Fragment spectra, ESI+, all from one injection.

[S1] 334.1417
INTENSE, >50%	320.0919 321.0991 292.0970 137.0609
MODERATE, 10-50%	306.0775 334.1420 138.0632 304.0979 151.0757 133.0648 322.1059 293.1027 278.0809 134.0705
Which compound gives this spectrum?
The ion is C19H21NNaO3+. This ion alone may not settle the call. Some main peaks are unassigned, so the spectrum may be mixed. RT = 4.4 min

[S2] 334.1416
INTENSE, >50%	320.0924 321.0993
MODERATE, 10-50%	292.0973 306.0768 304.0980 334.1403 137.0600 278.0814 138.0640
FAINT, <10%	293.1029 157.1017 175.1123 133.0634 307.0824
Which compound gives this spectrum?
The ion is C19H21NNaO3+. This ion alone may not settle the call. Some main peaks are unassigned, so the spectrum may be mixed. RT = 4.3 min

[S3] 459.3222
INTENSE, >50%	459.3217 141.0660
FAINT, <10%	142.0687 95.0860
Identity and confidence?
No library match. Ranked ion formulas (unconfirmed): C27H43N2O4+ 0.80. If right, neutral C27H42N2O4, [M+H]+. Fragments with one fitting formula: 141.0660 C6H9N2O2+. RT = 4.8 min

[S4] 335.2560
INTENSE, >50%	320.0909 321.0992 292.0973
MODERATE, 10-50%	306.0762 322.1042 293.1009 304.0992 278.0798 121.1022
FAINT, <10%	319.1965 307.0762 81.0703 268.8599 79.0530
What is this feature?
The ion is C19H36NaO3+. This ion alone may not settle the call. Some main peaks are unassigned, so the spectrum may be mixed. RT = 5.2 min

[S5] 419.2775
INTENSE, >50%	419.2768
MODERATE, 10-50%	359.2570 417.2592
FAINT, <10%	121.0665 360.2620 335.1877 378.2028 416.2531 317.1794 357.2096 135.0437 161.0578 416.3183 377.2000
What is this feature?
Ion formula probably C23H40NaO5+. RT = 4.9 min

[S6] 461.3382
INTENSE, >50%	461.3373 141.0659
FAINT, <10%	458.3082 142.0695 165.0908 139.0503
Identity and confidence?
Ion formula probably C27H45N2O4+. RT = 5.0 min

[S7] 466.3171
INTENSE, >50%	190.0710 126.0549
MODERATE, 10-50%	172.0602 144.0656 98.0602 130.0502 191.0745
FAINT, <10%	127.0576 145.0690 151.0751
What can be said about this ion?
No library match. Ranked ion formulas (unconfirmed): C26H44NO6+ 0.79. Fragments with one fitting formula: 144.0656 C6H10NO3+, 130.0502 C5H8NO3+, 126.0549 C6H8NO2+, 98.0602 C5H8NO+. RT = 4.6 min

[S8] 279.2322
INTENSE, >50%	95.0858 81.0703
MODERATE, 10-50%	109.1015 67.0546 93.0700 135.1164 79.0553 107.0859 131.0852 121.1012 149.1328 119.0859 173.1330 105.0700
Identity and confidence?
Probably FA 18:3, C18H30O2, as [M+H]+. RT = 4.9 min

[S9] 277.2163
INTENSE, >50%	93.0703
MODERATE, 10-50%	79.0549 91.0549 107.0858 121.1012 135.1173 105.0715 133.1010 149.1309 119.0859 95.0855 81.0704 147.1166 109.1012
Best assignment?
A weak lead: FA 18:3;O, C18H30O3, [M+H-H2O]+. RT = 4.5 min

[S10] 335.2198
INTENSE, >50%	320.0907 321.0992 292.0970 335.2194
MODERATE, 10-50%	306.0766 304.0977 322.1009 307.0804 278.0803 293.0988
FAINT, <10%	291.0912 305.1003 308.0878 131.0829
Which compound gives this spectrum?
Ion formula probably C18H32NaO4+. This ion alone may not settle the call. Some main peaks are unassigned, so the spectrum may be mixed. RT = 4.2 min

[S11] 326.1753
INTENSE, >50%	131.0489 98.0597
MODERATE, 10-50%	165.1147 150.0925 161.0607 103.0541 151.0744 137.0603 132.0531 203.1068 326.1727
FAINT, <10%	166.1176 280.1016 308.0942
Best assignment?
Tentatively O=C(C=CC=CCCC=Cc1ccc2c(c1)OCO2)N1CCCC1 (C20H23NO3, [M+H]+). Class: Benzodioxoles. RT = 4.5 min.
Structure candidates for C20H23NO3 [M+H]+, most likely first: O=C(C=CC=CCCC=Cc1ccc2c(c1)OCO2)N1CCCC1, p=68%; something else, p=32%

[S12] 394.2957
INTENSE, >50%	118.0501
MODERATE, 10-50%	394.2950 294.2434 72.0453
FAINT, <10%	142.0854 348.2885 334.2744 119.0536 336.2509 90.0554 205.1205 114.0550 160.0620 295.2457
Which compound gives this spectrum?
Ion formula probably C23H40NO4+. A better scan would help confirm this. RT = 4.2 min

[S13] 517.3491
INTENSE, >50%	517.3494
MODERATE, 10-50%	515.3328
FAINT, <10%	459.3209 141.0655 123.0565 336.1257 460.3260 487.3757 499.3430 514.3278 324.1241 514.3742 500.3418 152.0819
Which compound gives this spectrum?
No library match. Formula: undetermined. Fragments with one fitting formula: 152.0819 C7H10N3O+. RT = 4.3 min

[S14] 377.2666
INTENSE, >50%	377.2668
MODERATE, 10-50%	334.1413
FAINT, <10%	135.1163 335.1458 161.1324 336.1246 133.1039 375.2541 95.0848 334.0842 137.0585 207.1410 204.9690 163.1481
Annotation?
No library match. Formula: undetermined. Fragments with one fitting formula: 163.1481 C12H19+, 161.1324 C12H17+. RT = 4.4 min

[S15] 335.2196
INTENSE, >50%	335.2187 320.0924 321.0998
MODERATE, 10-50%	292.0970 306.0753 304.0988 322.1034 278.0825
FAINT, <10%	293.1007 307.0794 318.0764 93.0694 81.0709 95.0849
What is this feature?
Ion formula probably C18H32NaO4+. This ion alone may not settle the call. Some main peaks are unassigned, so the spectrum may be mixed. RT = 4.2 min

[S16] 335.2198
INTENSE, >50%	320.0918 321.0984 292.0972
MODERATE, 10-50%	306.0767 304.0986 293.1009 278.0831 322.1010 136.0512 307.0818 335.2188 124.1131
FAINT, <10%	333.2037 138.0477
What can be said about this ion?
Ion formula probably C18H32NaO4+. This ion alone may not settle the call. Some main peaks are unassigned, so the spectrum may be mixed. RT = 3.9 min

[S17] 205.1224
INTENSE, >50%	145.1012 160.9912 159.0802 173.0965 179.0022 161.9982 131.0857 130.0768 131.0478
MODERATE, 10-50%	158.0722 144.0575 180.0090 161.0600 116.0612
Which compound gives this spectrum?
Ion formula probably C13H17O2+. RT = 4.2 min

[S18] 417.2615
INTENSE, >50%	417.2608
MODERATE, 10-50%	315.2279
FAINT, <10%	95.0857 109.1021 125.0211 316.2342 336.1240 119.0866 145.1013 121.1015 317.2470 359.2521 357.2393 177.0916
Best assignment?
Ion formula probably C23H38NaO5+. RT = 4.8 min

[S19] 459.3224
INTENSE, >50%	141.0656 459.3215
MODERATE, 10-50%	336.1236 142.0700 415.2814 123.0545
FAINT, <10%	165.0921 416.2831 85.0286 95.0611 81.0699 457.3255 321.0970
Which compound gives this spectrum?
Ion C27H43N2O4+, likely [M+H]+ of C27H42N2O4; structure open. A better scan would help confirm this. RT = 4.3 min

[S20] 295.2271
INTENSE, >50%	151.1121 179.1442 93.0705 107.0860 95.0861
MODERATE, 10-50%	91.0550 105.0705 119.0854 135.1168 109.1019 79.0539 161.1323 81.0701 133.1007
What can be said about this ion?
Ion C18H31O3+, likely [M+H]+ of C18H30O3; structure open. RT = 5.1 min

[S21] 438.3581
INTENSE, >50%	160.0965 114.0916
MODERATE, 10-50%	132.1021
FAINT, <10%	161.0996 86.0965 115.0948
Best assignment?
Ion C26H48NO4+, likely [M+H]+ of C26H47NO4; structure open. Class: Carboxylic acids and derivatives. RT = 5.3 min

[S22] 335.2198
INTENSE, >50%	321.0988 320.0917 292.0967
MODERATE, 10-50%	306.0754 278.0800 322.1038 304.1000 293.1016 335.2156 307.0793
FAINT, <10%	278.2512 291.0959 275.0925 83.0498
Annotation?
Ion formula probably C18H32NaO4+. This ion alone may not settle the call. Some main peaks are unassigned, so the spectrum may be mixed. RT = 4.1 min

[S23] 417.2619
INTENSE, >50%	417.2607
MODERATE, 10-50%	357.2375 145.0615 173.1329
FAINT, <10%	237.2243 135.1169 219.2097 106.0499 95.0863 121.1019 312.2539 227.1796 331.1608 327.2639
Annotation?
Ion formula probably C23H38NaO5+. RT = 4.7 min

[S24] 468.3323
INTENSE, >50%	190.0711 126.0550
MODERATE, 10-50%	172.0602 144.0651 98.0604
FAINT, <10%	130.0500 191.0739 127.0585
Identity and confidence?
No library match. Formula: undetermined. Fragments with one fitting formula: 130.0500 C5H8NO3+, 126.0550 C6H8NO2+, 98.0604 C5H8NO+. RT = 4.8 min

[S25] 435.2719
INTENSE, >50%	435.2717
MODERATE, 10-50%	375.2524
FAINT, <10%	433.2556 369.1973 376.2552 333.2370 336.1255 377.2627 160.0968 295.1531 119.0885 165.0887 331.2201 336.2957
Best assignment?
Ion formula probably C23H40NaO6+. RT = 4.3 min

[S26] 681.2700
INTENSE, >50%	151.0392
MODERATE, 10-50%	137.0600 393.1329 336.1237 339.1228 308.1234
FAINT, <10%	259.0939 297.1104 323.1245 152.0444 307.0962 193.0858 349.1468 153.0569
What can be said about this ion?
Tentatively Ramonanin B, (rel)-, C=C1C(c2ccc(O)c(OC)c2)OC(c2ccc(O)c(OC)c2)C12CCC1=C(C2)C(c2ccc(O)c(OC)c2)OC1c1ccc(O)c(OC)c1 (C40H40O10, [M+H]+). Class: Diarylheptanoids. RT = 3.8 min.
Structure candidates for C40H40O10 [M+H]+, most likely first: Ramonanin B, (rel)-, C=C1C(c2ccc(O)c(OC)c2)OC(c2ccc(O)c(OC)c2)C12CCC1=C(C2)C(c2ccc(O)c(OC)c2)OC1c1ccc(O)c(OC)c1, p=68%; something else, p=32%

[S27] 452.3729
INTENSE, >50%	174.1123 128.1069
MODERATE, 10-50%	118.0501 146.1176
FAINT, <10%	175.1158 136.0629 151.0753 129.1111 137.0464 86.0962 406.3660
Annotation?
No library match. Ranked ion formulas (unconfirmed): C27H50NO4+ 0.77. If right, neutral C27H49NO4, [M+H]+. Fragments with one fitting formula: 174.1123 C8H16NO3+, 146.1176 C7H16NO2+, 128.1069 C7H14NO+, 118.0501 C4H8NO3+. RT = 5.4 min

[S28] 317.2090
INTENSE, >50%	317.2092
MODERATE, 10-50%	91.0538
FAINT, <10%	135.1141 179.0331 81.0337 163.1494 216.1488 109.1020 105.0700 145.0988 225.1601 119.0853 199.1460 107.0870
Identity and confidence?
Ion formula probably C18H30NaO3+. RT = 5.1 min

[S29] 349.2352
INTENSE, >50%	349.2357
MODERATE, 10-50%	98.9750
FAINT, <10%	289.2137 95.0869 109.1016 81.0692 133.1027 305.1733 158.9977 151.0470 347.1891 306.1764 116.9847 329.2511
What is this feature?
The ion is C19H34NaO4+. This ion alone may not settle the call. RT = 4.7 min
